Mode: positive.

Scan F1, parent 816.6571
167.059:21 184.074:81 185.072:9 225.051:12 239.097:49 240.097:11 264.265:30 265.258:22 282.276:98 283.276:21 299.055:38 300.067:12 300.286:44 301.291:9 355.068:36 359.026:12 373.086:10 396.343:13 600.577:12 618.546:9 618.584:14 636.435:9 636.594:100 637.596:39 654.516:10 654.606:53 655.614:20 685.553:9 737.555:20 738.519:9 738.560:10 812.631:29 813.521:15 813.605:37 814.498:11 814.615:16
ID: Precursor loses C6H10O5 to 654.606, C6H12O6 to 636.594. No confident formula. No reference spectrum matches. Observed at 9.3 min.

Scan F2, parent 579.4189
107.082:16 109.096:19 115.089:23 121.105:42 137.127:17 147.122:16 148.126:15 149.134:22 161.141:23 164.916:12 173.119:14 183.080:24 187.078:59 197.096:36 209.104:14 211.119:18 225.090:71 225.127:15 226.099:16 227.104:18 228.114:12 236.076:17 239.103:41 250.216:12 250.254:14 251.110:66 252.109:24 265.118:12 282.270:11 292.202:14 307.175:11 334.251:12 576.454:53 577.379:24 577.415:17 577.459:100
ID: Low-mass fragments fit 161.141 C6H17N4O+, 149.134 C11H17+. No confident formula. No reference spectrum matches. Observed at 9.2 min.

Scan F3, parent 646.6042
209.113:11 252.266:11 263.163:2 264.171:2 264.268:100[C18H34N+] 265.273:20 266.273:3 282.269:12 283.285:3 363.254:13 378.349:2 612.574:9[C41H74NO2+ loss of CH6O] 613.573:3 614.571:2 628.600:7[C42H78NO2+ loss of H2O] 629.589:3 643.573:2 644.514:6 644.604:14 646.613:5[C42H80NO3+ precursor]
ID: Ion formula probably C42H80NO3+. Observed at 9.4 min.

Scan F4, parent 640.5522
97.106:4 147.140:4 161.141:5 207.109:4 235.212:4 238.194:4 252.230:5[C16H30NO+] 252.270:4[C17H34N+] 262.244:7 263.231:5 264.267:100[C18H34N+] 265.272:17 280.266:4[C18H34NO+] 282.207:7[C16H28NO3+] 282.277:21[C18H36NO+] 283.282:6 284.269:6 311.277:4 333.235:4 343.236:7 357.195:6 357.242:5 359.262:6 364.322:7[C23H42NO2+] 382.350:5 387.289:4 398.310:4 610.565:4 612.538:7 612.594:16 622.556:5 637.481:7 637.559:9 638.483:6 638.589:7 640.559:14[C38H74NO6+ precursor]
ID: Ion formula probably C38H74NO6+. This ion alone may not settle the call. Observed at 9.4 min.

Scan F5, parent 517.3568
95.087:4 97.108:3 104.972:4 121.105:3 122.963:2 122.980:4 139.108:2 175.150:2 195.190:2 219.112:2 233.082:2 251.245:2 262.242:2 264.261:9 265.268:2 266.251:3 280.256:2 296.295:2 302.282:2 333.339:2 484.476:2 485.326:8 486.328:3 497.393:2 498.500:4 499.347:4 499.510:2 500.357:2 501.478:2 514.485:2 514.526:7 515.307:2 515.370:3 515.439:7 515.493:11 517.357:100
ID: Precursor loses H2O to 499.347. Low-mass fragments fit 95.087 C7H11+. No confident formula. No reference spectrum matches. Observed at 9.1 min.

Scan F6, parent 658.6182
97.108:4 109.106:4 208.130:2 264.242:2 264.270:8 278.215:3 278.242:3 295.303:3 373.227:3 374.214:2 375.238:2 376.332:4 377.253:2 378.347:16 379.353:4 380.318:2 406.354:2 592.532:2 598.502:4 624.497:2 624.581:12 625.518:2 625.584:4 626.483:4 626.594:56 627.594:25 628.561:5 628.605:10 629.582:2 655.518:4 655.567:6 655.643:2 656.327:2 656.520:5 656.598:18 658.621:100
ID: Precursor loses CH4O to 626.594. Formula candidates: C43H80NO3+, score 0.22. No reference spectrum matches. Observed at 9.5 min.

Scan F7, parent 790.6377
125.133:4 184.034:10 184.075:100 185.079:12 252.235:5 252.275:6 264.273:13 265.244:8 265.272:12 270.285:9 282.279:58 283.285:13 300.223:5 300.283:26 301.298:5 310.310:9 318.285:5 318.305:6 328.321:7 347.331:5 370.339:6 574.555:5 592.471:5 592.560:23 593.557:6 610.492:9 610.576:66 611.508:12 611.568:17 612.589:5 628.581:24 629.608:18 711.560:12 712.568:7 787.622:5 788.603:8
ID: Precursor loses C6H12O6 to 610.576. No confident formula. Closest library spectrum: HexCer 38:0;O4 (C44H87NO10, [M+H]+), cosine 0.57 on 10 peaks; too weak to name it. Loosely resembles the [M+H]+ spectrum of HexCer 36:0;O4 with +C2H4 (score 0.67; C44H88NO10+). Observed at 9.3 min.

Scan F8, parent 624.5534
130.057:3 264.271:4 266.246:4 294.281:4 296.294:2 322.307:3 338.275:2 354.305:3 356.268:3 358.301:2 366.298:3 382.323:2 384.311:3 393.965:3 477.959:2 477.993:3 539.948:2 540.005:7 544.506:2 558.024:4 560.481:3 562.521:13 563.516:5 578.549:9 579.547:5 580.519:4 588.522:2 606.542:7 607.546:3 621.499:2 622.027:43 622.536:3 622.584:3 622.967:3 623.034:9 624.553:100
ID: Ion formula probably C38H74NO5+. Observed at 9.7 min.

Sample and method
Source given for the study: animalia
Mass spectrometer: maXis
Preparation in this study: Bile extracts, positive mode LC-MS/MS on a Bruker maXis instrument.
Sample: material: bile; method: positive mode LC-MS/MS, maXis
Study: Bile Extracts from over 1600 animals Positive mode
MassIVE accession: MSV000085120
